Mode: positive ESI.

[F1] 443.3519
443.351: 100 <precursor>
441.324: 15
407.332: 9 <C29H43O+ loss of 2 H2O>
133.103: 5 <C10H13+>
425.349: 5
285.190: 5
107.085: 4 <C8H11+>
225.163: 4 <C17H21+>
147.119: 4 <C11H15+>
365.323: 4 <C27H41+ loss of C2H6O3>
211.147: 4 <C16H19+>
201.127: 4 <C14H17O+>
183.117: 3 <C14H15+>
159.116: 3 <C12H15+>
267.177: 3
169.104: 3
185.133: 3 <C14H17+>
383.336: 3
95.088: 3
81.073: 3
408.336: 3
343.299: 2 <C24H39O+>
380.340: 2
379.335: 2 <C28H43+ loss of CH2O2 + H2O>
121.102: 2 <C9H13+>
173.095: 2 <C12H13O+>
191.108: 2 <C12H15O2+>
171.117: 2 <C13H15+>
145.101: 2 <C11H13+>
149.135: 2
161.097: 2 <C11H13O+>
93.072: 2 <C7H9+>
161.134: 2 <C12H17+>
441.226: 2
157.102: 2 <C12H13+>
286.192: 2
-> Tentative composition C29H47O3+. Confidence 0.82. It comes off at 7.8 min.

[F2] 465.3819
133.088: 100
89.061: 96
177.114: 38
85.102: 29 <C6H13+>
283.176: 19 <C12H27O7+>
71.087: 16 <C5H11+>
134.090: 10
195.123: 9 <C8H19O5+>
239.151: 7 <C10H23O6+>
252.170: 6
127.150: 5
274.184: 5
117.093: 5
90.063: 5
111.118: 4 <C8H15+>
151.096: 4 <C6H15O4+>
87.045: 4 <C4H7O2+>
113.134: 4
296.195: 4
97.103: 4
178.116: 4
450.361: 3
221.139: 3
99.117: 3
183.211: 3
284.181: 3
432.350: 3
131.073: 2
318.209: 2
296.696: 2
463.301: 2
296.262: 2
465.381: 2 <precursor>
83.086: 2
141.169: 2
451.367: 2
-> [M+H]+ of C25H52O7; a weak lead is CCCCCCCCCCCCCOCCOCCOCCOCCOCCOCCO or something close to it. Class: Organooxygen compounds. Confidence 0.50. It comes off at 7.3 min.
Ranked candidates for C25H52O7 [M+H]+: CCCCCCCCCCCCCOCCOCCOCCOCCOCCOCCO, p=0.42 | CC(C)CCCCCCCCCCOCCOCCOCCOCCOCCOCCO, p=0.05 | other, p=0.53

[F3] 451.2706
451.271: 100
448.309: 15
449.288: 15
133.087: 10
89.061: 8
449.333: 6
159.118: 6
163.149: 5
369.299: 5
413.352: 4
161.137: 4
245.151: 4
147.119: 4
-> Tentative composition C25H39O7+. This scan alone may not settle the call. It comes off at 7.6 min.

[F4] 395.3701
145.102: 100 <C11H13+>
159.119: 85 <C12H15+>
395.370: 63 <precursor>
147.118: 46 <C11H15+>
133.102: 39 <C10H13+>
131.087: 31 <C10H11+>
95.087: 27 <C7H11+>
157.103: 25 <C12H13+>
105.071: 25 <C8H9+>
161.133: 24 <C12H17+>
173.134: 21 <C13H17+>
213.167: 20
81.071: 20 <C6H9+>
109.102: 19 <C8H13+>
199.150: 18 <C15H19+>
107.086: 15 <C8H11+>
117.071: 15 <C9H9+>
93.071: 14 <C7H9+>
135.118: 14 <C10H15+>
123.117: 13 <C9H15+>
119.086: 13 <C9H11+>
121.102: 11 <C9H13+>
185.135: 11 <C14H17+>
160.122: 11
146.106: 11
255.213: 11 <C19H27+>
149.134: 11 <C11H17+>
143.087: 10 <C11H11+>
187.149: 10 <C14H19+>
171.118: 10 <C13H15+>
91.055: 9 <C7H7+>
97.103: 9 <C7H13+>
241.198: 8
227.182: 8 <C17H23+>
137.134: 8 <C10H17+>
163.149: 7 <C12H19+>
-> Tentative composition C29H47+. Confidence 0.88. It comes off at 7.7 min.
Ranked candidates: Ikshusterol, CCC(CCC(C)C1CCC2C3C(O)C=C4CC(O)CCC4(C)C3CCC12C)C(C)C as [M+H-2H2O]+, p=0.19 | Stigmast-4-ene-3,6-diol, CCC(CCC(C)C1CCC2C3CC(O)C4=CC(O)CCC4(C)C3CCC12C)C(C)C as [M+H-2H2O]+, p=0.04 | CCC(CCC(C)C1CCC2C3C=CC4=CC=CCC4(C)C3CCC12C)C(C)C as [M+H]+, p=0.04 | other, p=0.73

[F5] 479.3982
477.339: 100
133.087: 50
89.061: 43
85.102: 19 <C6H13+>
177.114: 17
71.084: 14 <C5H11+>
461.327: 13
397.315: 12
387.330: 11
163.078: 10
173.133: 9 <C13H17+>
149.133: 8 <C11H17+>
283.177: 8 <C12H27O7+>
231.177: 8 <C16H23O+>
415.324: 8
127.149: 7 <C9H19+>
121.104: 7
131.087: 7 <C10H11+>
167.111: 7
109.103: 6
215.142: 6 <C15H19O+>
97.102: 6 <C7H13+>
145.105: 6
134.094: 6
123.118: 5 <C9H15+>
201.128: 5 <C14H17O+>
111.118: 5 <C8H15+>
398.323: 5
-> Tentative composition C26H55O7+. Confidence 0.51. It comes off at 7.5 min.
Ranked candidates for C26H54O7 [M+H]+: 3,6,9,12,15,18-Hexaoxadotriacontan-1-ol, CCCCCCCCCCCCCCOCCOCCOCCOCCOCCOCCO, p=0.48 | other, p=0.52

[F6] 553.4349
133.087: 100 <C6H13O3+>
89.061: 76 <C4H9O2+>
177.114: 36 <C8H17O4+>
85.103: 12 <C6H13+>
134.092: 7
71.086: 6 <C5H11+>
117.092: 6 <C6H13O2+>
487.363: 5 <C27H51O7+ loss of C2H10O2>
371.232: 5 <C16H35O9+>
296.196: 5
113.133: 4 <C8H17+>
283.176: 4
99.117: 4
178.118: 4
327.205: 4
90.063: 3
127.149: 3
551.367: 3
183.212: 3
111.118: 3
73.065: 3
362.238: 3
97.103: 3
87.046: 3
318.211: 3
131.072: 2
125.135: 2
221.138: 2
550.370: 2
83.088: 2
239.150: 2
175.100: 2
488.370: 2
86.105: 2
551.332: 2
271.265: 2
-> Ion C29H61O9+, likely [M+H]+ of C29H60O9; structure open. This scan alone may not settle the call. Confidence 0.87. It comes off at 7.3 min.
Ranked candidates for C29H60O9 [M+H]+: CCCCCCCCCCCCCOCCOCCOCCOCCOCCOCCOCCOCCO, p=0.29 | CC(C)CCCCCCCCCCOCCOCCOCCOCCOCCOCCOCCOCCO, p=0.04 | other, p=0.67

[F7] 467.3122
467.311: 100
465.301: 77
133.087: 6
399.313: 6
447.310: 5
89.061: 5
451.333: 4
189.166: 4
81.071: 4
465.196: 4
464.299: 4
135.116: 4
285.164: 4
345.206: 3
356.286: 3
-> By mass alone: 89.061 C4H9O2+, 81.071 C6H9+. It comes off at 7.6 min.

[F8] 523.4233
89.061: 100
133.088: 89
177.114: 55
85.103: 35 <C6H13+>
521.355: 33
241.104: 32
71.087: 20 <C5H11+>
99.115: 13
178.116: 13
327.206: 12
134.091: 11
489.818: 10
521.283: 10
283.177: 10 <C12H27O7+>
333.194: 9
93.071: 9 <C7H9+>
81.071: 9 <C6H9+>
83.087: 9 <C6H11+>
219.134: 8
-> Ion C28H59O8+, likely [M+H]+ of C28H58O8; structure open. Confidence 0.88. It comes off at 7.6 min.
Ranked candidates for C28H58O8 [M+H]+: CCCCCCCCCCCCCCOCCOCCOCCOCCOCCOCCOCCO, p=0.37 | other, p=0.63

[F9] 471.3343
471.331: 100 <precursor>
169.015: 25 <C7H5O5+>
159.030: 23 <C6H7O5+>
141.020: 22 <C6H5O4+>
469.337: 21
123.008: 10
187.025: 10 <C7H7O6+>
215.021: 5
197.008: 4
243.087: 3 <C11H15O6+>
468.307: 3
121.103: 2 <C9H13+>
271.079: 2
99.086: 2
423.329: 2
201.131: 2
225.077: 2 <C11H13O5+>
139.116: 2
429.293: 2
381.323: 2
197.083: 2 <C10H13O4+>
413.334: 2
427.326: 2
135.117: 2 <C10H15+>
161.131: 2 <C12H17+>
335.226: 2
153.092: 2 <C9H13O2+>
453.338: 2
468.813: 2
151.005: 2
399.280: 2
408.332: 2
125.025: 1 <C6H5O3+>
155.109: 1
424.332: 1
-> Tentative composition C26H47O7+. Confidence 0.51. It comes off at 7.7 min.

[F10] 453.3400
205.161: 100 <C14H21O+>
229.161: 79 <C16H21O+>
233.155: 70 <C15H21O2+>
453.339: 68 <precursor>
435.329: 47 <C30H43O2+ loss of H2O>
215.144: 30 <C15H19O+>
163.113: 27 <C11H15O+>
247.172: 21 <C16H23O2+>
175.113: 17 <C12H15O+>
436.334: 15
187.151: 13
206.166: 13
451.269: 12
234.156: 12
230.164: 11
243.178: 9 <C17H23O+>
189.167: 8
231.174: 8 <C16H23O+>
109.102: 8 <C8H13+>
121.102: 7 <C9H13+>
159.118: 7 <C12H15+>
161.133: 7 <C12H17+>
248.176: 7
163.149: 6 <C12H19+>
216.150: 6
139.075: 6 <C8H11O2+>
207.174: 6 <C14H23O+>
325.295: 6
125.061: 5 <C7H9O2+>
283.204: 5 <C20H27O+>
187.114: 5
191.109: 5 <C12H15O2+>
217.156: 5
145.103: 4 <C11H13+>
219.177: 4 <C15H23O+>
395.202: 4
-> Ion formula C30H45O3+; adduct and structure open. This scan alone may not settle the call. Confidence 0.93. It comes off at 7.8 min.

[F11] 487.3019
375.174: 100 <C21H28O4P+>
319.111: 79 <C17H20O4P+>
485.349: 64
263.050: 49
376.178: 25
320.119: 16
431.238: 11 <C25H36O4P+ loss of C4H8>
264.048: 5
469.338: 5
377.184: 3
159.120: 3
432.246: 3
423.323: 3
458.305: 3
145.102: 3
175.114: 2
427.328: 2
484.311: 2
-> Tentatively CC(C)(C)c1cc2c(c(C(C)(C)C)c1)OP(=O)(O)Oc1c(cc(C(C)(C)C)cc1C(C)(C)C)C2 (C29H43O4P, [M+H]+). Confidence 0.56. It comes off at 7.8 min.
Ranked candidates for C29H43O4P [M+H]+: CC(C)(C)c1cc2c(c(C(C)(C)C)c1)OP(=O)(O)Oc1c(cc(C(C)(C)C)cc1C(C)(C)C)C2, p=0.56 | other, p=0.44

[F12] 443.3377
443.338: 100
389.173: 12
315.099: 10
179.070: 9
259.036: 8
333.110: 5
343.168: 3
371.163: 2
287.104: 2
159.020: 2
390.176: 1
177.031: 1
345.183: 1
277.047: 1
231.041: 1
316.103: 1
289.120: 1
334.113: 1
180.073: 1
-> Tentative composition C23H48NaO6+. This ion alone may not settle the call. It comes off at 7.4 min.

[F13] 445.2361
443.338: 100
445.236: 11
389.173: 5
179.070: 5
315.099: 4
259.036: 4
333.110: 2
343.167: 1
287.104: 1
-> Tentative composition C20H39NaO7P+. This scan alone may not settle the call. Some main peaks are unassigned, so the spectrum may be mixed. It comes off at 7.5 min.

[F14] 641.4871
133.087: 100 <C6H13O3+>
89.061: 83 <C4H9O2+>
177.114: 51 <C8H17O4+>
85.103: 18 <C6H13+>
575.421: 16 <C31H59O9+ loss of C2H10O2>
221.141: 10 <C10H21O5+>
183.213: 9 <C13H27+>
117.093: 8 <C6H13O2+>
113.134: 8 <C8H17+>
134.090: 7
87.045: 7 <C4H7O2+>
343.225: 6 <C22H31O3+>
97.103: 6 <C7H13+>
127.151: 5
71.086: 5 <C5H11+>
111.118: 5 <C8H15+>
340.224: 5
90.064: 5
459.283: 4 <C20H43O11+>
99.118: 4 <C7H15+>
175.099: 4 <C8H15O4+>
131.070: 4
86.107: 4
638.426: 4
576.416: 3
315.288: 3
592.384: 3
327.204: 3
227.239: 3
265.168: 3
639.403: 3
141.167: 3
178.119: 3
361.207: 2
271.268: 2
135.087: 2
-> [M+H]+ of C33H68O11; a weak lead is C13-Alcohol-10-ethoxylate, CCCCCCCCCCCCCOCCOCCOCCOCCOCCOCCOCCOCCOCCOCCO or something close to it. Confidence 0.51. It comes off at 7.4 min.
Ranked candidates for C33H68O11 [M+H]+: C13-Alcohol-10-ethoxylate, CCCCCCCCCCCCCOCCOCCOCCOCCOCCOCCOCCOCCOCCOCCO, p=0.34 | CC(C)CCCCCCCCCCOCCOCCOCCOCCOCCOCCOCCOCCOCCOCCO, p=0.03 | other, p=0.63

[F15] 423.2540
180.991: 100 <C4H6O6P+>
162.981: 35 <C4H4O5P+>
152.996: 24 <C3H6O5P+>
134.986: 20 <C3H4O4P+>
199.002: 6
181.995: 5
237.054: 4 <C8H14O6P+>
163.984: 1
311.129: 1
182.995: 1
-> Tentatively dibutyl 2-dibutoxyphosphorylbutanedioate, CCCCOC(=O)CC(C(=O)OCCCC)P(=O)(OCCCC)OCCCC (C20H39O7P, [M+H]+). Class: Organic phosphonic acids and derivatives. Confidence 0.64. It comes off at 7.4 min.
Ranked candidates for C20H39O7P [M+H]+: dibutyl 2-dibutoxyphosphorylbutanedioate, CCCCOC(=O)CC(C(=O)OCCCC)P(=O)(OCCCC)OCCCC, p=0.64 | other, p=0.36

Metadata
Species: Homo sapiens
MS platform: maXis
Method: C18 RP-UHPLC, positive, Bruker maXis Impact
Material: rectal swab
Treatment: after probiotic supplement
Clinical group: pregnant
Dataset: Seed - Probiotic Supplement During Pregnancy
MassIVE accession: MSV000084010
